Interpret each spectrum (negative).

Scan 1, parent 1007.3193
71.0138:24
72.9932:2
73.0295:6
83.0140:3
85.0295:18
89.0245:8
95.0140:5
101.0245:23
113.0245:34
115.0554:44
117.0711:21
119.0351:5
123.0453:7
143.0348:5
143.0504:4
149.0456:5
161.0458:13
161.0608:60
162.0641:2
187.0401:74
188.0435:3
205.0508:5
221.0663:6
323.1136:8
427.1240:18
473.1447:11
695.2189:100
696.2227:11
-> Fragment formulas: 695.2189 C32H39O17-, 187.0401 C11H7O3-, 161.0608 C10H9O2-. Ion formula probably C50H55O22-. Estimated probability 0.79. Collision energy 27.5.

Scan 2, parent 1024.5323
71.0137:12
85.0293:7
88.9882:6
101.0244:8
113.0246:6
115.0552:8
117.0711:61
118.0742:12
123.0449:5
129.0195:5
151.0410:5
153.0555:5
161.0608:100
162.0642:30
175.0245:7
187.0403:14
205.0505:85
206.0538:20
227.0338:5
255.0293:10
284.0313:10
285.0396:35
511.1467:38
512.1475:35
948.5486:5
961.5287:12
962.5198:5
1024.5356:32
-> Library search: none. No formula scored well. Small ions: 117.0711 C9H9-, 115.0552 C9H7-, 101.0244 C4H5O3-, 85.0293 C4H5O2-, 71.0137 C3H3O2-. Collision energy 27.5.

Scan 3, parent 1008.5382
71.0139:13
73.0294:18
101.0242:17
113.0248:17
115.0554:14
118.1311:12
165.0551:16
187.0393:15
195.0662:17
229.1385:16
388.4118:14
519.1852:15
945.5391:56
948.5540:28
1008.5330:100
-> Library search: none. No formula scored well. Small ions: 115.0554 C9H7-, 113.0248 C5H5O3-, 101.0242 C4H5O3-, 73.0294 C3H5O2-, 71.0139 C3H3O2-. Collision energy 27.5.

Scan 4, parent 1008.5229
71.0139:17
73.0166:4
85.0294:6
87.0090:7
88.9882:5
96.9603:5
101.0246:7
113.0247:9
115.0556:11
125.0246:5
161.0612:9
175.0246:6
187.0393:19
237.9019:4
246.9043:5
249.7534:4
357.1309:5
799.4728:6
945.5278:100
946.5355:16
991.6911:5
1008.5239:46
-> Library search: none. No formula scored well. Small ions: 115.0556 C9H7-, 113.0247 C5H5O3-, 101.0246 C4H5O3-, 87.0090 C3H3O3-, 71.0139 C3H3O2-. Collision energy 27.5.

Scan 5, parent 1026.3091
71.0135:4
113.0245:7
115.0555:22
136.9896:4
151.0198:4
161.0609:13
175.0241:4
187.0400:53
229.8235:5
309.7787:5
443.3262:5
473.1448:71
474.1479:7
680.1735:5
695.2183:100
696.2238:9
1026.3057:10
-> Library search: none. No formula scored well. Small ions: 115.0555 C9H7-, 113.0245 C5H5O3-. Collision energy 27.5.

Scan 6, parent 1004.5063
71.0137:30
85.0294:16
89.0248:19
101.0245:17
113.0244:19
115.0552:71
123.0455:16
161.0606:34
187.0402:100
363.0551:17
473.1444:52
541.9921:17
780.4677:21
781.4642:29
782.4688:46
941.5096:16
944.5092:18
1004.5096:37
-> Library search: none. No formula scored well. Small ions: 115.0552 C9H7-, 113.0244 C5H5O3-, 101.0245 C4H5O3-, 89.0248 C3H5O3-, 71.0137 C3H3O2-. Collision energy 27.5.

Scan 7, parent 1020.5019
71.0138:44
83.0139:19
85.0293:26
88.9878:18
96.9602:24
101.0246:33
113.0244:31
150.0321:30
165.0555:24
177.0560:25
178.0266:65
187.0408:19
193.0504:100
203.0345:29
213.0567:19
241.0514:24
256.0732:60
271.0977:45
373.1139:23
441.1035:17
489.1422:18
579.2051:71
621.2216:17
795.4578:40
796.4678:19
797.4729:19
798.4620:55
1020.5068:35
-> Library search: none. No formula scored well. Small ions: 113.0244 C5H5O3-, 101.0246 C4H5O3-, 85.0293 C4H5O2-, 83.0139 C4H3O2-, 71.0138 C3H3O2-. Collision energy 27.5.

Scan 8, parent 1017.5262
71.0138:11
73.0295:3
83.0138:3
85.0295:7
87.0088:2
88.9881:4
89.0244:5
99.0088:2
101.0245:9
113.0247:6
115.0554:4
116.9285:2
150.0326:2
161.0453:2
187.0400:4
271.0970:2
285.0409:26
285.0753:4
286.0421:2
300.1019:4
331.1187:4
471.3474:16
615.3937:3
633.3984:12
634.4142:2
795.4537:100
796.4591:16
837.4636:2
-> Fragment formulas: 795.4537 C42H67O14-, 285.0409 C15H9O6-, 71.0138 C3H3O2-. [M+CH3COO]- of C48H78O19; probably 3-Glu(1-2)Glu-28-Glu Hederagenin (NMR), CC1(C)CCC2(C(=O)OC3OC(CO)C(O)C(O)C3O)CCC3(C)C(=CCC4C5(C)CCC(OC6OC(CO)C(O)C(O)C6OC6OC(CO)C(O)C(O)C6O)C(C)(CO)C5CCC43C)C2C1 or a near isomer. Estimated probability 0.88. Collision energy 27.5.
Ranked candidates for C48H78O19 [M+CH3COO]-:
  3-Glu(1-2)Glu-28-Glu Hederagenin (NMR), CC1(C)CCC2(C(=O)OC3OC(CO)C(O)C(O)C3O)CCC3(C)C(=CCC4C5(C)CCC(OC6OC(CO)C(O)C(O)C6OC6OC(CO)C(O)C(O)C6O)C(C)(CO)C5CCC43C)C2C1 0.35
  CC1(C)CCC2(C(=O)OC3OC(CO)C(O)C(O)C3O)CCC3(C)C(=CCC4C5(C)CCC(OC6OC(CO)C(O)C(OC7OC(CO)C(O)C(O)C7O)C6O)C(C)(CO)C5CCC43C)C2C1 0.07
  something else 0.58

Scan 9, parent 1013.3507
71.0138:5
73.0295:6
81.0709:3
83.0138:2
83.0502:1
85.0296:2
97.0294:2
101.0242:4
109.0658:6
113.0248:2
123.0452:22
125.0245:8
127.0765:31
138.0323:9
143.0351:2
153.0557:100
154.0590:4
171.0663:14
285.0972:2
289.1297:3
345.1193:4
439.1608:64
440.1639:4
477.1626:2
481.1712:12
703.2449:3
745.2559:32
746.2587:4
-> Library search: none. No formula scored well. Small ions: 153.0557 C8H9O3-, 127.0765 C7H11O2-, 125.0245 C6H5O3-, 123.0452 C7H7O2-, 73.0295 C3H5O2-. Collision energy 27.5.

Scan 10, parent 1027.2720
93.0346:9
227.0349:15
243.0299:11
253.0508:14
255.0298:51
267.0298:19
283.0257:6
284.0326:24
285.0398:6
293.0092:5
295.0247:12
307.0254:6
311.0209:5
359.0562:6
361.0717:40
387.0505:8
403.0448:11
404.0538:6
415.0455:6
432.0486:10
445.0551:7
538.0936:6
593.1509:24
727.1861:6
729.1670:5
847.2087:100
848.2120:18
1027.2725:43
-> Assigned ions: 847.2087 C42H39O19-, 361.0717 C21H13O6-. Ion formula probably C48H51O25-. Estimated probability 0.66. Collision energy 27.5.

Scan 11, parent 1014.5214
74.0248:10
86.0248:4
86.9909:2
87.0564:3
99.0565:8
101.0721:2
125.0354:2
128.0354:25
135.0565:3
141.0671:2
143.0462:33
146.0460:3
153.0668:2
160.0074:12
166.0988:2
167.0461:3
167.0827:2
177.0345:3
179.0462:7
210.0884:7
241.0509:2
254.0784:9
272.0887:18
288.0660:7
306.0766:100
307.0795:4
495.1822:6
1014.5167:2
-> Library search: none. No formula scored well. Small ions: 143.0462 C5H7N2O3-, 128.0354 C5H6NO3-, 99.0565 C4H7N2O-, 74.0248 C2H4NO2-. Collision energy 27.5.

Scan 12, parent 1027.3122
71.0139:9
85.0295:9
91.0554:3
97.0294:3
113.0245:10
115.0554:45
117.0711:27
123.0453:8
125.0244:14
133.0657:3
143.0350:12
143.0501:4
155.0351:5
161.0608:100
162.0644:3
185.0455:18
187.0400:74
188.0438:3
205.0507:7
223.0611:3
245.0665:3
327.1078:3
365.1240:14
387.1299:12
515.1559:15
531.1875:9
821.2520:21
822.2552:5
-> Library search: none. No formula scored well. Small ions: 125.0244 C6H5O3-, 117.0711 C9H9-, 115.0554 C9H7-, 113.0245 C5H5O3-, 71.0139 C3H3O2-. Collision energy 27.5.

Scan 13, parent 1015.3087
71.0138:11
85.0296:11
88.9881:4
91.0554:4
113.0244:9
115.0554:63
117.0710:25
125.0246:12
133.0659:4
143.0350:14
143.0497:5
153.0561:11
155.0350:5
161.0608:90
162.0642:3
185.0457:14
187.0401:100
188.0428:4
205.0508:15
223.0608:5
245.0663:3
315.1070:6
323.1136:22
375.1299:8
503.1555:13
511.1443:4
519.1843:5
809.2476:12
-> Fragment formulas: 187.0401 C11H7O3-, 161.0608 C10H9O2-, 117.0710 C9H9-, 115.0554 C9H7-. Ion formula probably C48H55O24-. Estimated probability 0.89. Collision energy 27.5.

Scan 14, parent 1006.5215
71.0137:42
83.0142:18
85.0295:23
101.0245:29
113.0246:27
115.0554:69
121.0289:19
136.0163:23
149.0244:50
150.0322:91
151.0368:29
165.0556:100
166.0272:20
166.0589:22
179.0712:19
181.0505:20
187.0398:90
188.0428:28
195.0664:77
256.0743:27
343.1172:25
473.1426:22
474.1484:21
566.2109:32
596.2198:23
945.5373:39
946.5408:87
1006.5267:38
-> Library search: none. No formula scored well. Small ions: 149.0244 C8H5O3-, 115.0554 C9H7-, 113.0246 C5H5O3-, 101.0245 C4H5O3-, 71.0137 C3H3O2-. Collision energy 27.5.

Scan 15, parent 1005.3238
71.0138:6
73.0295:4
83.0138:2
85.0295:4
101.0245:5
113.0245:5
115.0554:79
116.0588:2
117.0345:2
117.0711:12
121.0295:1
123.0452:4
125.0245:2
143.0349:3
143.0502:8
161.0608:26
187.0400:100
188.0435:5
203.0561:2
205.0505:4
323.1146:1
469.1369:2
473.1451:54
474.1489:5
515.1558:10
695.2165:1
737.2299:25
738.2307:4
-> Peaks explained: 473.1451 C24H25O10-, 187.0400 C11H7O3-, 161.0608 C10H9O2-, 115.0554 C9H7-. [M-H]- of C47H58O24; a weak lead is CC(=O)OCC1OC(OC(CC(=O)OCc2ccc(OC3OC(CO)C(O)C(O)C3O)cc2)(Cc2ccccc2)C(=O)OCc2ccc(OC3OC(CO)C(O)C(O)C3O)cc2)C(OC(C)=O)C(O)C1O or something close to it. Estimated probability 0.51. Collision energy 27.5.
Ranked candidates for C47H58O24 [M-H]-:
  CC(=O)OCC1OC(OC(CC(=O)OCc2ccc(OC3OC(CO)C(O)C(O)C3O)cc2)(Cc2ccccc2)C(=O)OCc2ccc(OC3OC(CO)C(O)C(O)C3O)cc2)C(OC(C)=O)C(O)C1O 0.35
  something else 0.65

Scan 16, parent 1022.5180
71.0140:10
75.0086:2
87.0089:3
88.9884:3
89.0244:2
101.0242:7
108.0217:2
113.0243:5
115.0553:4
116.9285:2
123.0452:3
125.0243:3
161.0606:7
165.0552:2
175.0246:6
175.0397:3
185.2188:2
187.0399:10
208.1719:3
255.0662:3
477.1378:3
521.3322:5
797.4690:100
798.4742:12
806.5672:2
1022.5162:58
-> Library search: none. No formula scored well. Small ions: 113.0243 C5H5O3-, 101.0242 C4H5O3-, 71.0140 C3H3O2-. Collision energy 27.5.

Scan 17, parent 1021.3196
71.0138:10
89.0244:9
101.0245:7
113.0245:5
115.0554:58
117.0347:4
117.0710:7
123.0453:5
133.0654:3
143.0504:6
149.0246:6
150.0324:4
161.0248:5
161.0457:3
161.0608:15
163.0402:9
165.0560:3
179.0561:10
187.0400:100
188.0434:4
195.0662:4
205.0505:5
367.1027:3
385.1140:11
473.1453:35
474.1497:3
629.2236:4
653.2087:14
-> Assigned ions: 187.0400 C11H7O3-, 115.0554 C9H7-. Ion formula probably C47H57O25-. Estimated probability 0.60. Collision energy 27.5.

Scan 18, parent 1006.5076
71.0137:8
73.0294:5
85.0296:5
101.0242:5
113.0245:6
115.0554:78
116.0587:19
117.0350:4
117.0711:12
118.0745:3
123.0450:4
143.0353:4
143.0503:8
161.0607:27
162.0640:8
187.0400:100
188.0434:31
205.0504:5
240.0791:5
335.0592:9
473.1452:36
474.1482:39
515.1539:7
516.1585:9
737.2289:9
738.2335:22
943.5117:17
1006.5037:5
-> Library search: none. No formula scored well. Small ions: 143.0503 C10H7O-, 117.0711 C9H9-, 115.0554 C9H7-, 113.0245 C5H5O3-, 71.0137 C3H3O2-. Collision energy 27.5.

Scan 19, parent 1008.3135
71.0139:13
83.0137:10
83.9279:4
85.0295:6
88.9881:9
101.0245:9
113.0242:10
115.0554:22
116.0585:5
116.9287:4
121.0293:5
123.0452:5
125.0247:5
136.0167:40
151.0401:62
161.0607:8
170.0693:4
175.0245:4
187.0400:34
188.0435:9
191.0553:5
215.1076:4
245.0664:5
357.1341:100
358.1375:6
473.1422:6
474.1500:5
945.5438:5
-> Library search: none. No formula scored well. Small ions: 151.0401 C8H7O3-, 115.0554 C9H7-, 113.0242 C5H5O3-, 83.0137 C4H3O2-, 71.0139 C3H3O2-. Collision energy 27.5.

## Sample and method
Source given for the study: Arundina graminifolia
MS platform: Q Exactive
Study: Reference metabolome of Arundina graminifolia, several tissues, redundant spectra removed
